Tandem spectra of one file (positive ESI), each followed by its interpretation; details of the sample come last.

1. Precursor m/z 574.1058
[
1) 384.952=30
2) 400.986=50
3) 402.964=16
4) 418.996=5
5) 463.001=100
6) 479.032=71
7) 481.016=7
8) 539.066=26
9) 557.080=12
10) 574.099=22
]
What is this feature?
Mass differences fit NH3 to 557.080, H2O + NH3 to 539.066. RT = 2.8 min

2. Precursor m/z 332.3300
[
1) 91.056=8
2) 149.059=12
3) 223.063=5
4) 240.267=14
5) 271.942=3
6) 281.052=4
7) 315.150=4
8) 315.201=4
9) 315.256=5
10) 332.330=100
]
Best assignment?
[M]+ of C23H42N; a weak lead is Benzyl-dimethyl-tetradecylammonium, CCCCCCCCCCCCCC[N+](C)(C)Cc1ccccc1 or something close to it. RT = 1.3 min

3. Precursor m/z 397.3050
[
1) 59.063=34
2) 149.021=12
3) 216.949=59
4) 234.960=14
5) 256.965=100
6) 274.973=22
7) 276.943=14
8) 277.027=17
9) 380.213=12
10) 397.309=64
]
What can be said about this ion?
Tentative composition C22H41N2O4+. This ion alone may not settle the call. Much of the strong signal is not assigned to this ion. RT = 1.3 min

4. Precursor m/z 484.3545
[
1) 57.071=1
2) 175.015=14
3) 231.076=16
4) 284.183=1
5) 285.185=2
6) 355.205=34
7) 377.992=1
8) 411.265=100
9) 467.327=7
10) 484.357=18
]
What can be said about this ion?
Ranked ion formulas (unconfirmed): C29H46N3O3+ (score 0.61, explains 90%); C27H51NO4P+ (score 0.17, explains 94%); C26H50N3O3S+ (score 0.12, explains 94%). If C29H46N3O3+: fragment formulas: 467.327 C29H43N2O3+, 411.265 C25H35N2O3+, 355.205 C21H27N2O3+, 231.076 C12H11N2O3+. RT = 3.8 min

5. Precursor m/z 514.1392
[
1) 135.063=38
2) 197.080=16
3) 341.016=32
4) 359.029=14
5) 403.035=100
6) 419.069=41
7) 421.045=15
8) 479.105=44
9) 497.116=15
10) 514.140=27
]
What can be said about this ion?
Mass differences fit NH3 to 497.116, H2O + NH3 to 479.105. RT = 3.2 min

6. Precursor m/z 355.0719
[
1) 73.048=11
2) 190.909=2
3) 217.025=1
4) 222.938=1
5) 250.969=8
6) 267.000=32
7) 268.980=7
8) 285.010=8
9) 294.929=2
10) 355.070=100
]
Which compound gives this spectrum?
Reads as siloxane background ion. Estimated probability 0.95. RT = 2.2 min

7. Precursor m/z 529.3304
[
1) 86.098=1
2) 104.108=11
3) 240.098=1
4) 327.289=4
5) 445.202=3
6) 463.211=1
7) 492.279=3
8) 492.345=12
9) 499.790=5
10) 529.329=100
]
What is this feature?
By mass alone: 104.108 C5H14NO+, 86.098 C5H12N+. Possible markers: 104.108 (choline). RT = 2.0 min

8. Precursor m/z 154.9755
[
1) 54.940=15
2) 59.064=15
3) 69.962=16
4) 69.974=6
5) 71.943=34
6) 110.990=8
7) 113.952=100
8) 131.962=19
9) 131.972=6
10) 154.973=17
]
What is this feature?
Reads as inorganic or metal-containing ion. Estimated probability 0.80. RT = 1.1 min

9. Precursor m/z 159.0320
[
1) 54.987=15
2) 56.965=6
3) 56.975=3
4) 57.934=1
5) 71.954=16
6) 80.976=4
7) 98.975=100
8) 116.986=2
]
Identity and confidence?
Reads as inorganic or metal-containing ion. Estimated probability 0.80. RT = 2.4 min

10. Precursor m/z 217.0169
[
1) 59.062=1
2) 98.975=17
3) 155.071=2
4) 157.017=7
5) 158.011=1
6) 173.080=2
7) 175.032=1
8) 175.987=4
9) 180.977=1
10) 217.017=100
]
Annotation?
Reads as metal adduct ion. Estimated probability 0.62. RT = 1.5 min

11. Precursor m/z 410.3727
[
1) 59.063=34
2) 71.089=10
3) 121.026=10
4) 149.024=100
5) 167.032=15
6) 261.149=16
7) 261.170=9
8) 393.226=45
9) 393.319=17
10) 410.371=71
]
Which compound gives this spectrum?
Unknown. RT = 2.4 min

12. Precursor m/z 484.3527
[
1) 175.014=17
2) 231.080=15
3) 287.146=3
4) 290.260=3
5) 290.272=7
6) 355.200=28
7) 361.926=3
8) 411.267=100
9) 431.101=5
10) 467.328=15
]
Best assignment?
Mass differences fit NH3 to 467.328. Ranked ion formulas (unconfirmed): C27H51NO4P+ (score 0.64, explains 79%); C29H46N3O3+ (score 0.30, explains 76%). If C27H51NO4P+: peaks explained: 467.328 C27H48O4P+, 411.267 C23H40O4P+, 355.200 C19H32O4P+, 175.014 C6H8O4P+. RT = 1.1 min

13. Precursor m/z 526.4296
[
1) 89.061=7
2) 133.086=13
3) 177.112=4
4) 327.201=47 <C14H31O8+ (C13H29N lost)>
5) 405.958=2
6) 489.062=2
7) 491.375=3
8) 509.404=13 <C27H57O8+ (NH3 lost)>
9) 524.766=3
10) 526.430=100 <C27H60NO8+ precursor>
]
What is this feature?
Ion C27H60NO8+, likely [M+NH4]+ of C27H56O8; structure open. Class: Organooxygen compounds. Estimated probability 0.88. RT = 2.6 min

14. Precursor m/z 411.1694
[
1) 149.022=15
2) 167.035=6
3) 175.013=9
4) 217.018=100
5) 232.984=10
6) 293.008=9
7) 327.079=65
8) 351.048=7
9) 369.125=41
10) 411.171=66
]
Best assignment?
Tentative composition C24H28O4P+. RT = 2.4 min

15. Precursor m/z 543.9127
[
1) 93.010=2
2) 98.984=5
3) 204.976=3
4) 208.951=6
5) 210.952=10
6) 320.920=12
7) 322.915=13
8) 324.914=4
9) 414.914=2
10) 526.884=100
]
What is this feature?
Reads as inorganic or metal-containing ion. Estimated probability 0.80. RT = 1.1 min

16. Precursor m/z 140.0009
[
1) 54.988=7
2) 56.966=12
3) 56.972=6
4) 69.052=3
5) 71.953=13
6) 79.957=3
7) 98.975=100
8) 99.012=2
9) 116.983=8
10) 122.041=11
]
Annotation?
Reads as inorganic or metal-containing ion. Estimated probability 0.80. RT = 2.4 min

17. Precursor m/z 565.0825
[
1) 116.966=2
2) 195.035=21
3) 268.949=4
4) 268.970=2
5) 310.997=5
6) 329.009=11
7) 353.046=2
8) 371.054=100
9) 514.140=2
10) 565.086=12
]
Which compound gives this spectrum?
Ranked ion formulas (unconfirmed): C16H27N2O16P2+ (score 0.18, explains 95%). RT = 3.3 min

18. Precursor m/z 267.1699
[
1) 57.075=4
2) 80.974=4
3) 98.984=100 <H4O4P+ (C12H24 lost)>
4) 146.916=2
5) 155.046=29 <C4H12O4P+ (C8H16 lost)>
6) 206.978=2
7) 206.992=4
8) 211.110=25 <C8H20O4P+ from *OP(=O)(OCCCC)OCCCC>
9) 231.210=1
]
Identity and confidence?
[M+H]+ of C12H27O4P, probably Tributyl phosphate, CCCCOP(=O)(OCCCC)OCCCC. Class: Organic phosphoric acids and derivatives. Estimated probability 0.78. RT = 1.2 min.
Ranked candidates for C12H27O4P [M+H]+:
- Tributyl phosphate, CCCCOP(=O)(OCCCC)OCCCC (78%)
- Triisobutyl phosphate, CC(C)COP(=O)(OCC(C)C)OCC(C)C (6%)
- none of these (16%)

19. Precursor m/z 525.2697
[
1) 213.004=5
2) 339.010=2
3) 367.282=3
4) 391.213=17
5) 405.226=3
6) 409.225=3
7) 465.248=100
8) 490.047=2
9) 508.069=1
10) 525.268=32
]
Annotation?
Mass differences fit C2H4O2 to 465.248. Ranked ion formulas (unconfirmed): C27H41O10+ (score 0.18, explains 86%). RT = 3.3 min

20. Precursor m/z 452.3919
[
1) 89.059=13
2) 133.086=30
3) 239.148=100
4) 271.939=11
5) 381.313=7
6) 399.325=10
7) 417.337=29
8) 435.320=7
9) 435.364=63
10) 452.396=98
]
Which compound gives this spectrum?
Mass differences fit NH3 to 435.364. By mass alone: 89.059 C4H9O2+. RT = 2.2 min

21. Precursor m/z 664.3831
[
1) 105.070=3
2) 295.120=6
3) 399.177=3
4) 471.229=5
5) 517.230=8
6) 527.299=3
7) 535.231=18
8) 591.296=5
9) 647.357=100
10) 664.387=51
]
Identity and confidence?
Mass differences fit NH3 to 647.357. Ranked ion formulas (unconfirmed): C31H58N3O10S+ (score 0.12, explains 94%). RT = 2.2 min

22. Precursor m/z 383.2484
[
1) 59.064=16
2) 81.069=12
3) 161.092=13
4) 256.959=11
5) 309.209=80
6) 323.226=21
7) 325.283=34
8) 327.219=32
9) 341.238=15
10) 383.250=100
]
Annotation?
Mass differences fit C2H2O to 341.238, C2H4O2 to 323.226. RT = 3.3 min

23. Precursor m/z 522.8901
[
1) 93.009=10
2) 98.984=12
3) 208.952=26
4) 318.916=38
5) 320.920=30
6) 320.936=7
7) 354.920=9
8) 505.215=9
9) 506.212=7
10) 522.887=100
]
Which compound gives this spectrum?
Reads as inorganic or metal-containing ion. Estimated probability 0.80. RT = 1.0 min

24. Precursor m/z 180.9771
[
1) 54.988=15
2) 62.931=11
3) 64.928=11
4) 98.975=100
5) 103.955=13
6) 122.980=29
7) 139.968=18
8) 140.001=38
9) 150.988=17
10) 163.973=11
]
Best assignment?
Reads as inorganic or metal-containing ion. Estimated probability 0.80. RT = 3.4 min

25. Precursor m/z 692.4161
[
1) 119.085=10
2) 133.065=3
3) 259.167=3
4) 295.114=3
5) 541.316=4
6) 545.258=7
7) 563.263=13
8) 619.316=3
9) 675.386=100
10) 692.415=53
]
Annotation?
Mass differences fit NH3 to 675.386. Ranked ion formulas (unconfirmed): C36H58N3O10+ (score 0.13, explains 93%). RT = 2.7 min

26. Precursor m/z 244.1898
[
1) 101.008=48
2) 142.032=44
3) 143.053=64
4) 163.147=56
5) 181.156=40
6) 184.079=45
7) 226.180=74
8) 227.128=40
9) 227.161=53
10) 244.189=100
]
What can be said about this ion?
Tentative composition C13H26NO3+. This scan alone may not settle the call. Much of the strong signal is not assigned to this ion. RT = 3.4 min

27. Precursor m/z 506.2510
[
1) 105.070=25 <C8H9+>
2) 119.048=5 <C8H7O+>
3) 121.064=2
4) 249.112=16 <C14H17O4+>
5) 293.101=4
6) 305.193=1
7) 369.169=14 <C22H25O5+ (C8H11NO lost)>
8) 383.146=4
9) 489.227=100 <C30H33O6+ (NH3 lost)>
10) 506.255=15 <C30H36NO6+ precursor>
]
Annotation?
Tentative composition C30H36NO6+. Estimated probability 0.57. RT = 1.5 min

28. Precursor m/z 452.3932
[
1) 59.063=7
2) 89.061=14
3) 133.086=19
4) 239.148=86 <C10H23O6+>
5) 271.941=7
6) 393.299=8
7) 417.343=6
8) 434.877=6
9) 435.365=49 <C24H51O6+ (NH3 lost)>
10) 452.393=100 <C24H54NO6+ precursor>
]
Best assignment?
[M+NH4]+ of C24H50O6; a weak lead is CCCCCCCCCCCCCCOCCOCCOCCOCCOCCO or something close to it. Estimated probability 0.50. RT = 3.4 min.
Ranked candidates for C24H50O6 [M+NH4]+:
- CCCCCCCCCCCCCCOCCOCCOCCOCCOCCO (43%)
- CCCCCCCCCCCCC(C)OCCOCCOCCOCCOCCO (in silico) (5%)
- none of these (52%)

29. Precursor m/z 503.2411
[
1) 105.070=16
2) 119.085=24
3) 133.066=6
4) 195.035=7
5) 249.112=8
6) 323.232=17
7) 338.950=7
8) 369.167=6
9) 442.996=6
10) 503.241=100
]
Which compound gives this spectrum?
Ranked ion formulas (unconfirmed): C24H40O9P+ (score 0.14, explains 51%). RT = 1.7 min

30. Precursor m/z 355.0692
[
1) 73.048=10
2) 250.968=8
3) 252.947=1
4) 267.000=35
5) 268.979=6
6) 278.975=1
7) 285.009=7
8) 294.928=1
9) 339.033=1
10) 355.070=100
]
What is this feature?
Reads as siloxane background ion. Estimated probability 0.95. RT = 3.0 min

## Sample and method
Run details: method: positive ion mode; run type: standard; material: lipid standards
Project: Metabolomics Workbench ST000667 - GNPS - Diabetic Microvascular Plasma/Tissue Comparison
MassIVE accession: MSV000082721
